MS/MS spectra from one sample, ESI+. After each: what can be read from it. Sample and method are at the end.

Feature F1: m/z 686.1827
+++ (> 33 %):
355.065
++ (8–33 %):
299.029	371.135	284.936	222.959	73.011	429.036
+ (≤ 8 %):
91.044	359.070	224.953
Likely siloxane background ion. A better scan would help confirm this. (p = 0.93). Elutes at 21.9 min.

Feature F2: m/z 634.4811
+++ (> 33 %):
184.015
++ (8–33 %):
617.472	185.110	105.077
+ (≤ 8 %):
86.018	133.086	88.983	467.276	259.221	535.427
Likely formula C34H68NO7P ([M+H]+, ion C34H69NO7P+). A better scan would help confirm this. (p = 0.93). Elutes at 21.9 min.
Peaks: 184.015: C7H7NO3P+

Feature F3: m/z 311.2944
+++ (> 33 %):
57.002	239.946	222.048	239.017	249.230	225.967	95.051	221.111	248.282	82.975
Tentative composition C20H39O2+. Much of the strong signal is not assigned to this ion. Elutes at 21.9 min.

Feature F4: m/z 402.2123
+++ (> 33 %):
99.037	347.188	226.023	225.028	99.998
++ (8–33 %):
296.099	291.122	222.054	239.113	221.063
Likely siloxane background ion. A better scan would help confirm this. (p = 0.93). Elutes at 21.9 min.

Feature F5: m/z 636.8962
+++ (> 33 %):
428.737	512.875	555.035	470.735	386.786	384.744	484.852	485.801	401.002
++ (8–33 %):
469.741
Likely inorganic or metal-containing ion. (p = 0.65). Elutes at 21.9 min.

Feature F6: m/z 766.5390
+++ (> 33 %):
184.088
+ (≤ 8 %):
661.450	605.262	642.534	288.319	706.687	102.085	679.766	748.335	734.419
Tentative composition C43H77NO8P+. (p = 0.57). Elutes at 21.9 min.

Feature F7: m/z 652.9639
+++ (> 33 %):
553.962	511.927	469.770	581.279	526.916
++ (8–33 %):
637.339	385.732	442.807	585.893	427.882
Likely inorganic or metal-containing ion. (p = 0.65). Elutes at 21.9 min.

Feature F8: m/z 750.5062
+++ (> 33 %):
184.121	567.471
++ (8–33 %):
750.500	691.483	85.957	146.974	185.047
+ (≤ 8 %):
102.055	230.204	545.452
A weak lead: PC 32:3, C40H74NO8P, [M+Na]+. This ion alone may not settle the call. (p = 0.64). Elutes at 21.9 min.
Peaks: 750.500: C40H74NNaO8P+ (precursor); 545.452: C33H62NaO4+; 102.055: C4H8NO2+

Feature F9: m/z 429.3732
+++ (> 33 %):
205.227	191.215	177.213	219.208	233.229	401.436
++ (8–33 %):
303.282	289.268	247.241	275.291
Ion formula C29H49O2+; adduct and structure open. A better scan would help confirm this. Much of the strong signal is not assigned to this ion. Elutes at 21.9 min.

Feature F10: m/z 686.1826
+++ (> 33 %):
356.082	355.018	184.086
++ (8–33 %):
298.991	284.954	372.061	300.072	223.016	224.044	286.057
Likely siloxane background ion. A better scan would help confirm this. (p = 0.93). Elutes at 21.9 min.

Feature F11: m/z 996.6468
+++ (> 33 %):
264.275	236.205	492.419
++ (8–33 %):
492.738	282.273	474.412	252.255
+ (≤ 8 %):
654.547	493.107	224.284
Tentative composition C50H94NO18+. Much of the strong signal is not assigned to this ion. Elutes at 21.9 min.

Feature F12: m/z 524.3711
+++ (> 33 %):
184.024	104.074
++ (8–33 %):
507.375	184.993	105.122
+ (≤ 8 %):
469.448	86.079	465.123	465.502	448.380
Tentative composition C26H55NO7P+. Elutes at 21.9 min.

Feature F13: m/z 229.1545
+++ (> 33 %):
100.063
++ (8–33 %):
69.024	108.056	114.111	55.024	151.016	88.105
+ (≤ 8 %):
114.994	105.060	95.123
Tentative composition C11H21N2O3+. A better scan would help confirm this. (p = 0.79). Elutes at 21.9 min.
Peaks: 108.056: C7H8O+•

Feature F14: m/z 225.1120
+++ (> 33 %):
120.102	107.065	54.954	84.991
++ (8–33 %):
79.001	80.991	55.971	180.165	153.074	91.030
Ion formula C12H17O4+; adduct and structure open. A better scan would help confirm this. Much of the strong signal is not assigned to this ion. Elutes at 21.9 min.

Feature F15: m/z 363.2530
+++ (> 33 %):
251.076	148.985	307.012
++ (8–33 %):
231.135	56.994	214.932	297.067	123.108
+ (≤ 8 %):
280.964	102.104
Tentative composition C22H35O4+. A better scan would help confirm this. Much of the strong signal is not assigned to this ion. Elutes at 21.9 min.

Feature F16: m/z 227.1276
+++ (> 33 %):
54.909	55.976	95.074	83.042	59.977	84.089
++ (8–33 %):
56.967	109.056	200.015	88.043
Ion formula C12H19O4+; adduct and structure open. A better scan would help confirm this. Much of the strong signal is not assigned to this ion. Elutes at 21.9 min.

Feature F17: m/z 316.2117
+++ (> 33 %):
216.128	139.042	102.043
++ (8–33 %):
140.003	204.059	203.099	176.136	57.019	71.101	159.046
Tentative composition C16H30NO5+. Much of the strong signal is not assigned to this ion. Elutes at 21.9 min.

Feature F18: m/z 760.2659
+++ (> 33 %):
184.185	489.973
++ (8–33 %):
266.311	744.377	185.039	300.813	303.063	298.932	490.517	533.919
Tentative composition C33H46NO19+. Much of the strong signal is not assigned to this ion. Elutes at 21.9 min.

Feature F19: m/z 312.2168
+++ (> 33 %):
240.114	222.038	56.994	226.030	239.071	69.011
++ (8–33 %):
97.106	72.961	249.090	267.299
Formula: undetermined. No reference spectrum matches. Elutes at 21.9 min.

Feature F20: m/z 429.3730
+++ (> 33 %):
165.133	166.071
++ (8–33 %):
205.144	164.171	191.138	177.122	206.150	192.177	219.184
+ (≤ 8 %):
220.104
Ion formula C29H49O2+; adduct and structure open. A better scan would help confirm this. Much of the strong signal is not assigned to this ion. Elutes at 21.9 min.

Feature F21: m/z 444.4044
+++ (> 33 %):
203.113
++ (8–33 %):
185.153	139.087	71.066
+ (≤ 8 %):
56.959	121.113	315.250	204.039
Ion formula C26H54NO4+; adduct and structure open. A better scan would help confirm this. Much of the strong signal is not assigned to this ion. Elutes at 21.9 min.

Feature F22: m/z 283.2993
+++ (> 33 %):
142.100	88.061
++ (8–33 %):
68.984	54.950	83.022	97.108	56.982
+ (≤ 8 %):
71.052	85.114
Ion formula C19H39O+; adduct and structure open. A better scan would help confirm this. Much of the strong signal is not assigned to this ion. Elutes at 21.9 min.

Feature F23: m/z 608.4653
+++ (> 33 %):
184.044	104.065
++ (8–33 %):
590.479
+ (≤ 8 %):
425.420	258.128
Tentative composition C32H67NO7P+. Elutes at 21.9 min.

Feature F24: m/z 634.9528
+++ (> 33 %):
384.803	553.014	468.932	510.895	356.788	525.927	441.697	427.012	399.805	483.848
Likely inorganic or metal-containing ion. (p = 0.65). Elutes at 21.9 min.

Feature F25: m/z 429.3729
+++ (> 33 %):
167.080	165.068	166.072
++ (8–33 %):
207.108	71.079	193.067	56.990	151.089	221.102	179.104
Ion formula C29H49O2+; adduct and structure open. A better scan would help confirm this. Much of the strong signal is not assigned to this ion. Elutes at 21.9 min.

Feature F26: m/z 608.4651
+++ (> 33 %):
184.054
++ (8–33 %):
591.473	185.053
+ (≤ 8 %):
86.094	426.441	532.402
Tentative composition C32H67NO7P+. A better scan would help confirm this. Much of the strong signal is not assigned to this ion. Elutes at 21.9 min.

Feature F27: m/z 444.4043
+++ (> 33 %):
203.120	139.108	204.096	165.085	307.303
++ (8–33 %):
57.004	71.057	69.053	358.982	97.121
Ion formula C26H54NO4+; adduct and structure open. A better scan would help confirm this. Much of the strong signal is not assigned to this ion. Elutes at 21.9 min.

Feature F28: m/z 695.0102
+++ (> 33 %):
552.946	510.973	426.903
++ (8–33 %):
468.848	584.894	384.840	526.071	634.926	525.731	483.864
Likely inorganic or metal-containing ion. (p = 0.65). Elutes at 21.9 min.

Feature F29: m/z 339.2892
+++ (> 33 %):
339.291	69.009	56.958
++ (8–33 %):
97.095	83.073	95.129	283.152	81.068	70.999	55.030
Formula: undetermined. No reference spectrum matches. Elutes at 21.9 min.

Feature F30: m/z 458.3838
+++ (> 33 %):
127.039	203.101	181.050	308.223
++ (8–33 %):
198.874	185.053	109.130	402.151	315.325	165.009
Tentative composition C26H52NO5+. Elutes at 21.9 min.

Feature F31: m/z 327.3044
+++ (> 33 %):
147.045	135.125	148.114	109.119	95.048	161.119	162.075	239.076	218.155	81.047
Tentative composition C24H39+. A better scan would help confirm this. Much of the strong signal is not assigned to this ion. Elutes at 21.9 min.

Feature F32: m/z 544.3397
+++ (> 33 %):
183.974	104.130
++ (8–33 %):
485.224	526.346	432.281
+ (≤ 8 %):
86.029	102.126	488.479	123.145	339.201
Tentative composition C26H52NNaO7P+. This ion alone may not settle the call. (p = 0.51). Elutes at 21.9 min.

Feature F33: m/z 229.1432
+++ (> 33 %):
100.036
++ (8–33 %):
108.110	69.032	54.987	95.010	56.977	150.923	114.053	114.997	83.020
Formula: undetermined. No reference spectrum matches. Elutes at 21.9 min.

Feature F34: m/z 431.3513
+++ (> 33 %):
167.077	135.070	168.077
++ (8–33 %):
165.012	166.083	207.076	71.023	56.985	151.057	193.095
Tentative composition C28H47O3+. A better scan would help confirm this. Much of the strong signal is not assigned to this ion. Elutes at 22.0 min.

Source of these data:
Organism: Homo sapiens
Mass spectrometer: Orbitrap Eclipse
Method: MS/MS in quadrupole linear ion trap
Material: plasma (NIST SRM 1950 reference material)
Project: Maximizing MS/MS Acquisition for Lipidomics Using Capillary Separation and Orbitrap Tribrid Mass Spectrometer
Tags: lipidomics, nanoLC, tribrid instrument
